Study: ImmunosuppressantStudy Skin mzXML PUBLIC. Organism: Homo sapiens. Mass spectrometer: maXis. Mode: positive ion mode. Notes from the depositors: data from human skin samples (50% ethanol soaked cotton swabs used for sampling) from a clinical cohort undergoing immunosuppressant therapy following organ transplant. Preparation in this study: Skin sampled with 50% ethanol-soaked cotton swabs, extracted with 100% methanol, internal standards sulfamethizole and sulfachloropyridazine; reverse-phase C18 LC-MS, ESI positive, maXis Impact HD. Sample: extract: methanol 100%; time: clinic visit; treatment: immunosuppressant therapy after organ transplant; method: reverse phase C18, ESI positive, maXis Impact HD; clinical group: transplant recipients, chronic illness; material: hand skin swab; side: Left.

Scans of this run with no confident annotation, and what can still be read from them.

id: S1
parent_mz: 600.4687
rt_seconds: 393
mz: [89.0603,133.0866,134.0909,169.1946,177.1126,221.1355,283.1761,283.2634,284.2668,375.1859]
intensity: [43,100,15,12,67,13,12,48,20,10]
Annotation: [M+NH4]+ of C30H62O10; a weak lead is Polidocanol, CCCCCCCCCCCCOCCOCCOCCOCCOCCOCCOCCOCCOCCO or something close to it.
Annotated peaks: 89.0603: C4H9O2+; 169.1946: C12H25+; 283.1761: C12H27O7+
Candidates for C30H62O10 [M+NH4]+, with the chance of each: Polidocanol, CCCCCCCCCCCCOCCOCCOCCOCCOCCOCCOCCOCCOCCO: 56%; something else: 44%

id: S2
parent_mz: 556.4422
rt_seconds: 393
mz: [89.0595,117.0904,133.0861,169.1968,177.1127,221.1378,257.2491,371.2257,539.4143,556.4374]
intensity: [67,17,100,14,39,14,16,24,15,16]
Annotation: [M+NH4]+ of C28H58O9; a weak lead is Octaethylene glycol monododecyl ether, CCCCCCCCCCCCOCCOCCOCCOCCOCCOCCOCCOCCO or something close to it.
Annotated peaks: 89.0595: C4H9O2+; 117.0904: C6H13O2+; 221.1378: C10H21O5+; 257.2491: C16H33O2+; 371.2257: C16H35O9+ loss of C12H27N; 539.4143: C28H59O9+ loss of NH3; 556.4374: C28H62NO9+ precursor
Candidates for C28H58O9 [M+NH4]+, with the chance of each: Octaethylene glycol monododecyl ether, CCCCCCCCCCCCOCCOCCOCCOCCOCCOCCOCCOCCO: 69%; something else: 31%

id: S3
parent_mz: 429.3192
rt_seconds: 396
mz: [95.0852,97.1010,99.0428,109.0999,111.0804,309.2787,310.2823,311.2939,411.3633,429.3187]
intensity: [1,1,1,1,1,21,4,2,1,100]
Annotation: [M+Na]+ of C22H46O6; a weak lead is Laureth-5, CCCCCCCCCCCCOCCOCCOCCOCCOCCO or something close to it. Another ion of the same compound would help confirm this.
Annotated peaks: 95.0852: C7H11+; 309.2787: C20H37O2+ loss of C2H9NaO4; 311.2939: C20H39O2+ loss of C2H7NaO4; 429.3187: C22H46NaO6+ precursor

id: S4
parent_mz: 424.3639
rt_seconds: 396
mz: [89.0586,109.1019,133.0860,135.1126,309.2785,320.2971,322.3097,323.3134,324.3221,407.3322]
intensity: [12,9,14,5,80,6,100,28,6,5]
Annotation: Ion formula probably C22H50NO6+. This scan alone may not settle the call.
Annotated peaks: 109.1019: C8H13+; 309.2785: C20H37O2+ loss of C2H13NO4; 322.3097: C21H40NO+ loss of CH10O5

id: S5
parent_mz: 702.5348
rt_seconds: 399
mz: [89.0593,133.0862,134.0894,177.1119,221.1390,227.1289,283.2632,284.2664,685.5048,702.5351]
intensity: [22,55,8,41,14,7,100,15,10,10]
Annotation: [M+NH4]+ of C35H72O12; a weak lead is CCCCCCCCCCCCCOCCOCCOCCOCCOCCOCCOCCOCCOCCOCCOCCO or something close to it.
Annotated peaks: 89.0593: C4H9O2+; 221.1390: C10H21O5+; 227.1289: C12H19O4+; 702.5351: C35H76NO12+ precursor
Candidates for C35H72O12 [M+NH4]+, with the chance of each: CCCCCCCCCCCCCOCCOCCOCCOCCOCCOCCOCCOCCOCCOCCOCCO: 39%; CC(C)CCCCCCCCCCOCCOCCOCCOCCOCCOCCOCCOCCOCCOCCOCCO: 7%; something else: 54%

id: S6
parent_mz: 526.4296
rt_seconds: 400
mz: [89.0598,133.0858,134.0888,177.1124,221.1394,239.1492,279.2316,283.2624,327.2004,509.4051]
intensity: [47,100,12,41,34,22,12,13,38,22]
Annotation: Ion formula probably C27H60NO8+. This scan alone may not settle the call.
Annotated peaks: 239.1492: C10H23O6+; 279.2316: C18H31O2+; 327.2004: C14H31O8+ loss of C13H29N; 509.4051: C27H57O8+ loss of NH3

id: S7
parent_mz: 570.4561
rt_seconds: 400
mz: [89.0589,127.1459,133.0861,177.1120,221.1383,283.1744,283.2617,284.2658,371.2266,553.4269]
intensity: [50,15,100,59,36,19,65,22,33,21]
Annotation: Ion C29H64NO9+, likely [M+NH4]+ of C29H60O9; structure open. Class: Organooxygen compounds.
Annotated peaks: 89.0589: C4H9O2+; 221.1383: C10H21O5+; 283.1744: C12H27O7+; 371.2266: C16H35O9+ loss of C13H29N
Candidates for C29H60O9 [M+NH4]+, with the chance of each: CCCCCCCCCCCCCOCCOCCOCCOCCOCCOCCOCCOCCO: 11%; CC(C)CCCCCCCCCCOCCOCCOCCOCCOCCOCCOCCOCCO: 5%; something else: 84%

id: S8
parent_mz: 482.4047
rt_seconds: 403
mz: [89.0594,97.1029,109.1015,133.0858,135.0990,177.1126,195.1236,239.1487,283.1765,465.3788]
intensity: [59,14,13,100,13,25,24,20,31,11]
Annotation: Ion C25H56NO7+, likely [M+NH4]+ of C25H52O7; structure open. This scan alone may not settle the call.
Annotated peaks: 109.1015: C8H13+; 195.1236: C8H19O5+; 239.1487: C10H23O6+; 283.1765: C12H27O7+ loss of C13H29N; 465.3788: C25H53O7+ loss of NH3
Candidates for C25H52O7 [M+NH4]+, with the chance of each: CCCCCCCCCCCCCOCCOCCOCCOCCOCCOCCO: 30%; CC(C)CCCCCCCCCCOCCOCCOCCOCCOCCOCCO: 10%; something else: 60%
